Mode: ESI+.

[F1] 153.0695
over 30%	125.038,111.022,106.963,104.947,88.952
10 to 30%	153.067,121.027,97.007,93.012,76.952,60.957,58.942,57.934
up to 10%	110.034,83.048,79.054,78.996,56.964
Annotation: Likely metal adduct ion. RT 14.5 min.

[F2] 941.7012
over 30%	941.701 [precursor],629.473,335.218
10 to 30%	685.464,69.069 [C5H9+]
up to 10%	775.388,713.677 [C48H89O3+],709.779,530.287,413.326,371.394,246.764,147.957,102.011,95.085 [C7H11+],71.085 [C5H11+],67.054 [C5H7+]
Annotation: Likely formula C55H98O10 ([M+Na]+, ion C55H98NaO10+). Class: Glycerolipids. RT 14.7 min.

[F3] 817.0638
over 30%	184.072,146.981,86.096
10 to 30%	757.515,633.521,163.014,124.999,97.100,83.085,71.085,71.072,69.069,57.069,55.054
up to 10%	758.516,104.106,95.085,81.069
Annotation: Fragments with one fitting formula: 104.106 C5H14NO+, 97.100 C7H13+, 95.085 C7H11+, 86.096 C5H12N+, 83.085 C6H11+, 81.069 C6H9+, 71.085 C5H11+, 69.069 C5H9+, 57.069 C4H9+, 55.054 C4H7+. RT 14.8 min.

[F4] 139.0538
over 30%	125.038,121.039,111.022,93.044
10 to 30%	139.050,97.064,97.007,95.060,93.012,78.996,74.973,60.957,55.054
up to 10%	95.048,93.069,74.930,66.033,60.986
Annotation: Mass differences fit C2H4 to 111.022, C3H6 to 97.007, C2H6O to 93.012. RT 14.9 min.

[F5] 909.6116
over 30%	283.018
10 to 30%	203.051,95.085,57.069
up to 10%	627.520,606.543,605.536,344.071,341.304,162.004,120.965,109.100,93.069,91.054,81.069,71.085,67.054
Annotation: Fragments with one fitting formula: 95.085 C7H11+, 93.069 C7H9+, 81.069 C6H9+, 71.085 C5H11+, 67.054 C5H7+, 57.069 C4H9+. RT 14.4 min.

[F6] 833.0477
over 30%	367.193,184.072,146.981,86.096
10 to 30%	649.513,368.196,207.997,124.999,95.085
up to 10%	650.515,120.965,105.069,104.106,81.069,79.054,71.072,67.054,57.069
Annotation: Fragments with one fitting formula: 105.069 C8H9+, 104.106 C5H14NO+, 95.085 C7H11+, 86.096 C5H12N+, 81.069 C6H9+, 79.054 C6H7+, 67.054 C5H7+, 57.069 C4H9+. RT 14.8 min.

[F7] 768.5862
over 30%	184.072 [C5H15NO4P+]
10 to 30%	146.981,86.096 [C5H12N+]
up to 10%	185.076,124.999 [C2H6O4P+],95.085,60.080,57.069
Annotation: Ion formula probably C44H83NO7P+. Class: Glycerophospholipids. RT 14.8 min.

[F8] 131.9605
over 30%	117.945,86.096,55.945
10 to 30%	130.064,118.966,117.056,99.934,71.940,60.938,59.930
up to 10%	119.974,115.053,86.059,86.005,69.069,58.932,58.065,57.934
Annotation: Likely inorganic or metal-containing ion. RT 14.4 min.

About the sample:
Mass spectrometer: Orbitrap Fusion Lumos
Study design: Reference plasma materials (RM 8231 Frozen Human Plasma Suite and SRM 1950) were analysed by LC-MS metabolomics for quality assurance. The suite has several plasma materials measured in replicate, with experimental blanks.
Run type: blank
Method: C18 HSS T3, positive mode
Data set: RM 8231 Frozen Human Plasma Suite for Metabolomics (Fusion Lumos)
